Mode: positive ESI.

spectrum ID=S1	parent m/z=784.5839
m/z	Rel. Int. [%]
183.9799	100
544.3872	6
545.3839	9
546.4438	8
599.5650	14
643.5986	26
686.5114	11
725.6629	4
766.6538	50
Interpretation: Best ion formula, uncertain: C44H83NO8P+. Confidence 0.58. Elutes at 43.9 min.
Peak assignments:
643.5986 C43H79O3+
686.5114 C38H73NO7P+ (C6H10O lost)

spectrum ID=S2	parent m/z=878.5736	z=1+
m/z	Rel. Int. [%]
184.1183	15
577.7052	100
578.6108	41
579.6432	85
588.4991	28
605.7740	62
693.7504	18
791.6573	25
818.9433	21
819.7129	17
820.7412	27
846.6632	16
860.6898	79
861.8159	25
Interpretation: Best ion formula, uncertain: C45H85NO13P+. Another ion of the same compound would help confirm this. Some main peaks are unassigned, so the spectrum may be mixed. Elutes at 44.0 min.

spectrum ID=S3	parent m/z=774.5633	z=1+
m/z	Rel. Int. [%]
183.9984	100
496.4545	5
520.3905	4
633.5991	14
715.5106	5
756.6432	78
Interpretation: Best ion formula, uncertain: C42H81NO9P+. This scan alone may not settle the call. Elutes at 44.2 min.

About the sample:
Species: Papio anubis
MS platform: LTQ Orbitrap Velos (Thermo Scientific)
Study design: Study of how moderate maternal nutrient restriction causing intrauterine growth restriction affects fetal baboon cardiac tissue. Lipidomics of fetal heart tissue was done, with fetuses from control-fed or 70% diet-restricted mothers.
Material: fetal cardiac tissue
Data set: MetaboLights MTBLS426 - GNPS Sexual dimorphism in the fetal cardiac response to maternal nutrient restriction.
